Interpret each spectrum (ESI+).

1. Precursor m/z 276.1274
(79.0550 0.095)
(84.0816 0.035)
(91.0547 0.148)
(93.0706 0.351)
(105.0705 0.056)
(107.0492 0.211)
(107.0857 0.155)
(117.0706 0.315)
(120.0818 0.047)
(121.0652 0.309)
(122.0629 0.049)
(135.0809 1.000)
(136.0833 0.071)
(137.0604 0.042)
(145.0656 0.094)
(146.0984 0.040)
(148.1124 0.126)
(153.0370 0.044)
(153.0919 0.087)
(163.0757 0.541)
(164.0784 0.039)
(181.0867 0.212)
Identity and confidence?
Ion formula probably C12H22NO4S+. Retention 2.8 min.
Assigned peaks: 79.0550 = C6H7+; 91.0547 = C7H7+; 93.0706 = C7H9+; 105.0705 = C8H9+; 107.0492 = C7H7O+; 107.0857 = C8H11+; 117.0706 = C9H9+; 121.0652 = C8H9O+; 135.0809 = C9H11O+; 137.0604 = C8H9O2+; 145.0656 = C10H9O+; 153.0919 = C9H13O2+; 163.0757 = C10H11O2+; 181.0867 = C10H13O3+ loss of C2H9NOS

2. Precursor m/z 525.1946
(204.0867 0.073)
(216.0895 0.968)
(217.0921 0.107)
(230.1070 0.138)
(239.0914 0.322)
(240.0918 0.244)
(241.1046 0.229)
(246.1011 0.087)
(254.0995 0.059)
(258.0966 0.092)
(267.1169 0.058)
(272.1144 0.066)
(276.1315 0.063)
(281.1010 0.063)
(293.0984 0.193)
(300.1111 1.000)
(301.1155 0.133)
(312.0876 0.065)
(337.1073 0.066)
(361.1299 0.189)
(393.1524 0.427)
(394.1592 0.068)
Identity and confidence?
[M+H]+ of C21H28N6O10; best candidate, uncertain: COC(=O)NC(C(=O)OC)C(O)Cc1c(C)nc2n(C)c3c(ncn3C3OC(CO)C(O)C3O)c(=O)n12. Retention 2.8 min.
Chance of each structure for C21H28N6O10 [M+H]+: COC(=O)NC(C(=O)OC)C(O)Cc1c(C)nc2n(C)c3c(ncn3C3OC(CO)C(O)C3O)c(=O)n12 0.54; none of these 0.46
Assigned peaks: 204.0867 = C8H14NO5+; 216.0895 = C10H10N5O+; 239.0914 = C12H15O5+; 254.0995 = C7H16N3O7+; 276.1315 = C9H18N5O5+; 281.1010 = C10H13N6O4+; 293.0984 = C10H17N2O8+; 312.0876 = C17H14NO5+; 393.1524 = C16H21N6O6+

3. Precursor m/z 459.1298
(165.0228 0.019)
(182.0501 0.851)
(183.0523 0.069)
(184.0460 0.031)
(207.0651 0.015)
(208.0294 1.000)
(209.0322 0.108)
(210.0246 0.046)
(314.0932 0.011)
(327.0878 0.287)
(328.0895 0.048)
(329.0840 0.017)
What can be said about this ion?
Likely CSc1nc(NC(=O)NC(C(=O)O)C(C)O)c2ncn(C3OC(CO)C(O)C3O)c2n1 (C16H22N6O8S, [M+H]+). Retention 2.8 min.
Chance of each structure for C16H22N6O8S [M+H]+: CSc1nc(NC(=O)NC(C(=O)O)C(C)O)c2ncn(C3OC(CO)C(O)C3O)c2n1 0.74; none of these 0.26
Assigned peaks: 182.0501 = C6H8N5S+; 208.0294 = C7H6N5OS+; 210.0246 = C5H8NO8+; 327.0878 = C11H15N6O4S+ (piece *n1cnc2c(NC(=O)NC(C(=O)O)C(C)O)nc(SC)nc21)

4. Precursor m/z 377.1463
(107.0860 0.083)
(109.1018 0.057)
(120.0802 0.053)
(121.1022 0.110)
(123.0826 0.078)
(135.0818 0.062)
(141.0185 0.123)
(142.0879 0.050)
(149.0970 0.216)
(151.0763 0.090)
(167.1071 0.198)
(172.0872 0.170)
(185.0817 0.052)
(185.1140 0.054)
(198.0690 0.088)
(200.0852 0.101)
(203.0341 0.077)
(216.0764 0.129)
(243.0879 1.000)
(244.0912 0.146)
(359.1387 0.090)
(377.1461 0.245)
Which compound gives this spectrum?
Ion formula probably C17H21N4O6+. This spectrum alone may not be enough to confirm it. Retention 2.9 min.
Chance of each structure for C17H20N4O6 [M+H]+: Riboflavin, Cc1cc2nc3c(=O)[nH]c(=O)nc-3n(CC(O)C(O)C(O)CO)c2cc1C 0.37; Cc1cc2nc3[nH]c(=O)n(CC(O)C(O)C(O)CO)c(=O)c3nc2cc1C 0.05; Cc1cccc2c1nc1c(=O)n(C)c(=O)nc-1n2CC(O)C(O)C(O)CO 0.04; none of these 0.54
Assigned peaks: 107.0860 = C8H11+; 109.1018 = C8H13+; 120.0802 = C8H10N+; 121.1022 = C9H13+; 135.0818 = C9H11O+; 141.0185 = C6H5O4+; 149.0970 = C10H13O+; 151.0763 = C9H11O2+; 167.1071 = C10H15O2+; 172.0872 = C10H10N3+; 185.0817 = C9H13O4+; 203.0341 = C11H7O4+; 216.0764 = C11H10N3O2+; 377.1461 = C17H21N4O6+ (precursor)

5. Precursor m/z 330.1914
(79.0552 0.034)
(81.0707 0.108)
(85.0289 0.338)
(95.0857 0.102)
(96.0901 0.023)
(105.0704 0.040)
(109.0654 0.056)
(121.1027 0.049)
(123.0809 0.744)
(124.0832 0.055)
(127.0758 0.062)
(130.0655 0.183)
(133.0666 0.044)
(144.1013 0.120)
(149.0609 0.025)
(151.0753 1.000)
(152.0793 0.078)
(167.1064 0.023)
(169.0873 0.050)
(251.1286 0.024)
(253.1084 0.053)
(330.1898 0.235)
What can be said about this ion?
Likely formula C16H27NO6 ([M+H]+, ion C16H28NO6+). Likely class: Fatty Acyls. Retention 2.9 min.
Assigned peaks: 81.0707 = C6H9+; 85.0289 = C4H5O2+; 95.0857 = C7H11+; 105.0704 = C8H9+; 109.0654 = C7H9O+; 123.0809 = C8H11O+; 127.0758 = C7H11O2+; 130.0655 = C9H8N+; 151.0753 = C9H11O2+; 169.0873 = C9H13O3+; 253.1084 = C13H17O5+ loss of C3H11NO; 330.1898 = C16H28NO6+ (precursor)

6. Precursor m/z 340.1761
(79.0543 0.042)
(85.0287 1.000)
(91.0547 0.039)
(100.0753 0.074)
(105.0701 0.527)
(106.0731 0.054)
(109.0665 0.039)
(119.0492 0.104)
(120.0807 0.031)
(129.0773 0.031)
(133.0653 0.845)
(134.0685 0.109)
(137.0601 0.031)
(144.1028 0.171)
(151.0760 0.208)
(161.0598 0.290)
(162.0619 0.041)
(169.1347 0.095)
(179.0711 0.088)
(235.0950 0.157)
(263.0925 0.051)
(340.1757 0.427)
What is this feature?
Tentatively the lipid CAR 10:4;O2 (C17H25NO6, [M+H]+). Retention 2.9 min.
Assigned peaks: 79.0543 = C6H7+; 85.0287 = C4H5O2+; 100.0753 = C5H10NO+; 105.0701 = C8H9+; 119.0492 = C8H7O+; 133.0653 = C9H9O+; 144.1028 = C7H14NO2+; 151.0760 = C9H11O2+; 161.0598 = C10H9O2+; 179.0711 = C10H11O3+; 263.0925 = C14H15O5+ loss of C3H11NO; 340.1757 = C17H26NO6+ (precursor)

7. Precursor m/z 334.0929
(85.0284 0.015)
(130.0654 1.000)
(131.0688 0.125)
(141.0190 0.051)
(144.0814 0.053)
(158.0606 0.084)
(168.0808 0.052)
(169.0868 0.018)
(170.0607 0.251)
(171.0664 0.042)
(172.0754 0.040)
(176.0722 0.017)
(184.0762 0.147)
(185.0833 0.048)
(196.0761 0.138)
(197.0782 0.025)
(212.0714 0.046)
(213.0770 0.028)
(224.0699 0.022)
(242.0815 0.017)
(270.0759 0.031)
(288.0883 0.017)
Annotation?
Ion formula probably C16H16NO7+. Retention 2.9 min.
Assigned peaks: 130.0654 = C9H8N+; 141.0190 = C6H5O4+; 144.0814 = C10H10N+; 158.0606 = C10H8NO+; 168.0808 = C12H10N+; 170.0607 = C11H8NO+; 172.0754 = C11H10NO+; 184.0762 = C12H10NO+; 196.0761 = C13H10NO+; 212.0714 = C13H10NO2+

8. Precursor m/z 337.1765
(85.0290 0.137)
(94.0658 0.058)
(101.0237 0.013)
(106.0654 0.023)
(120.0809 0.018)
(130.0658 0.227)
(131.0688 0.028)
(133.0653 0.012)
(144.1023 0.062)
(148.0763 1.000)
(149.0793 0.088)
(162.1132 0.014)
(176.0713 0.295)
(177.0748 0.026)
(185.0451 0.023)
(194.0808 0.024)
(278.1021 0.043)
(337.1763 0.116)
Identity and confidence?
Ion formula probably C17H25N2O5+. Retention 3.0 min.
Chance of each structure for C17H24N2O5 [M+H]+: C[N+](C)(C)CC(CC(=O)[O-])OC(=O)CCC(=O)Nc1ccccc1 (in silico) 0.14; none of these 0.86
Assigned peaks: 85.0290 = C4H5O2+; 94.0658 = C6H8N+; 130.0658 = C9H8N+; 144.1023 = C7H14NO2+; 148.0763 = C9H10NO+; 176.0713 = C10H10NO2+; 278.1021 = C14H16NO5+ loss of C3H9N; 337.1763 = C17H25N2O5+ (precursor)

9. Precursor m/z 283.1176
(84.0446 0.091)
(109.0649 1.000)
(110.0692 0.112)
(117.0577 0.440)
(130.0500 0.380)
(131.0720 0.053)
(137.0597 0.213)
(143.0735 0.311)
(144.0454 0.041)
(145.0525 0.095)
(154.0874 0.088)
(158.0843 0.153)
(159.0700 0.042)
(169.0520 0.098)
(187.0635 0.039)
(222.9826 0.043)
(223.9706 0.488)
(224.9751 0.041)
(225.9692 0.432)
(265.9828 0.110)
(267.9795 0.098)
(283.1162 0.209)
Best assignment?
Losses from the precursor: C6H10O4 to 137.0597. Fragments with one fitting formula: 154.0874 C8H12NO2+, 130.0500 C5H8NO3+, 109.0649 C7H9O+, 84.0446 C4H6NO+. No formula scored well. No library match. Retention 3.0 min.

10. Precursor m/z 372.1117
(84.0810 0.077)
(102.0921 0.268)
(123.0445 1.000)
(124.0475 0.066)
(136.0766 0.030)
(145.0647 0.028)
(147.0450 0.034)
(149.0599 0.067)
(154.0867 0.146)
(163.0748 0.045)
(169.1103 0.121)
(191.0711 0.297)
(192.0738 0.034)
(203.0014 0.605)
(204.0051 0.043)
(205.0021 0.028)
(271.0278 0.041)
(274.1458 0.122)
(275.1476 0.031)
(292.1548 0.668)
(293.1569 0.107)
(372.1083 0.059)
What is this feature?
Likely formula C16H21NO7S ([M+H]+, ion C16H22NO7S+). Retention 3.0 min.
Assigned peaks: 84.0810 = C5H10N+; 102.0921 = C5H12NO+; 123.0445 = C7H7O2+; 149.0599 = C9H9O2+; 154.0867 = C8H12NO2+; 191.0711 = C11H11O3+; 203.0014 = C7H7O5S+; 271.0278 = C11H11O6S+; 292.1548 = C16H22NO4+ loss of SO3; 372.1083 = C16H22NO7S+ (precursor)

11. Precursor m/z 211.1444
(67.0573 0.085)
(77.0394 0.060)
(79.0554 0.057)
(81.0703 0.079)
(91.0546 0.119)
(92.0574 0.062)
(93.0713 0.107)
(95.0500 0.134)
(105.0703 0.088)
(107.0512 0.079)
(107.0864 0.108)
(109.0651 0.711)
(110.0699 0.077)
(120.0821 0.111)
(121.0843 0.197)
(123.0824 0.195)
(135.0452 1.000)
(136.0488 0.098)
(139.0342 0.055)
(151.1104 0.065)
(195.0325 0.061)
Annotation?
Ion formula probably C11H19N2O2+. Much of the strong signal is not assigned to this ion. Retention 3.0 min.

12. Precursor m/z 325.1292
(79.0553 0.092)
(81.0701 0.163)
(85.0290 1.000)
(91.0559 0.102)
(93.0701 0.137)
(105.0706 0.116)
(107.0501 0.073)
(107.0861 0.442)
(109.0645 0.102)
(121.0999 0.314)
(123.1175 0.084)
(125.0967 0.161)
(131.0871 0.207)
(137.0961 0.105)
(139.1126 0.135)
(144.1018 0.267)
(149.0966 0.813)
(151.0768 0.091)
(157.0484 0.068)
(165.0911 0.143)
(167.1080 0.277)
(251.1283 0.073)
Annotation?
Losses from the precursor: C6H8O6 to 149.0966. Fragments with one fitting formula: 149.0966 C10H13O+, 139.1126 C9H15O+, 125.0967 C8H13O+, 123.1175 C9H15+, 107.0861 C8H11+, 107.0501 C7H7O+, 105.0706 C8H9+, 93.0701 C7H9+, 85.0290 C4H5O2+, 81.0701 C6H9+. No formula scored well. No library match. Retention 3.1 min.

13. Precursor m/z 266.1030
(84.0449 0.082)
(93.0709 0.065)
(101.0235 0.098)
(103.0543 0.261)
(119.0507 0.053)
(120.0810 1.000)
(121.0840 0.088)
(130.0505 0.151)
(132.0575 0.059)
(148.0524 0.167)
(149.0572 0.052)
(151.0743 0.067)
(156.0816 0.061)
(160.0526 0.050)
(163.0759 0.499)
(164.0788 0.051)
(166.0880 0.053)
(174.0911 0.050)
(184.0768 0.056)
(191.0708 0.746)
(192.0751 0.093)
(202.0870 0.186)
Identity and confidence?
Likely N-succinyl-phenylalanine, O=C(O)CCC(=O)NC(Cc1ccccc1)C(=O)O (C13H15NO5, [M+H]+). Retention 3.1 min.
Chance of each structure for C13H15NO5 [M+H]+: N-succinyl-phenylalanine, O=C(O)CCC(=O)NC(Cc1ccccc1)C(=O)O 0.70; none of these 0.30
Assigned peaks: 84.0449 = C4H6NO+; 93.0709 = C7H9+ (piece *Cc1ccccc1); 101.0235 = C4H5O3+ (piece *C(=O)CCC(=O)O); 103.0543 = C8H7+; 120.0810 = C8H10N+ phenylalanine immonium; 130.0505 = C5H8NO3+; 148.0524 = C9H8O2+•; 156.0816 = C11H10N+; 163.0759 = C10H11O2+; 174.0911 = C11H12NO+ loss of C2H4O4; 184.0768 = C12H10NO+ loss of CH6O4; 191.0708 = C11H11O3+ loss of C2H5NO2; 202.0870 = C12H12NO2+ loss of CH2O2 + H2O

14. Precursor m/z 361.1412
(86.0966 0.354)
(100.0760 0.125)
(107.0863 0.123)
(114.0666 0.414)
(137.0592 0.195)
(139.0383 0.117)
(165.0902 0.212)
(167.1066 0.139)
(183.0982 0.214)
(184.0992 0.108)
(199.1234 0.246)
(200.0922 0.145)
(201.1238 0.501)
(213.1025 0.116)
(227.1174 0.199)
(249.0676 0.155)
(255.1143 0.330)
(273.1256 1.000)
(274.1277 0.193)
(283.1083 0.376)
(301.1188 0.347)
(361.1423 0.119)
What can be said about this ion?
Ion formula probably C18H21N2O6+. This scan alone may not settle the call. Retention 3.2 min.

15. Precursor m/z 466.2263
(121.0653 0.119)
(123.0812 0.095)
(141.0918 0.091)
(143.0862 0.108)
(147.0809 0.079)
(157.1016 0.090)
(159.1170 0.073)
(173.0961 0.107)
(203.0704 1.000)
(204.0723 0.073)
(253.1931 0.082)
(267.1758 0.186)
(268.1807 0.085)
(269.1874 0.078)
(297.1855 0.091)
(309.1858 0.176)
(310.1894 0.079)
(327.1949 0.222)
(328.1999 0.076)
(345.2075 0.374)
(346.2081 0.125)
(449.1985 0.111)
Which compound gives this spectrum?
Ion formula probably C24H36NO6S+. Retention 3.2 min.
Assigned peaks: 121.0653 = C8H9O+; 123.0812 = C8H11O+; 141.0918 = C8H13O2+; 143.0862 = C11H11+; 147.0809 = C10H11O+; 157.1016 = C12H13+; 159.1170 = C12H15+; 173.0961 = C12H13O+; 203.0704 = C12H11O3+; 267.1758 = C19H23O+; 297.1855 = C20H25O2+; 309.1858 = C21H25O2+; 345.2075 = C21H29O4+

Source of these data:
Organism: Homo sapiens
Instrument: maXis
Treatment: before probiotic supplement
Method: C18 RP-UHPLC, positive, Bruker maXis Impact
Clinical group: pregnant
Material: urine
Data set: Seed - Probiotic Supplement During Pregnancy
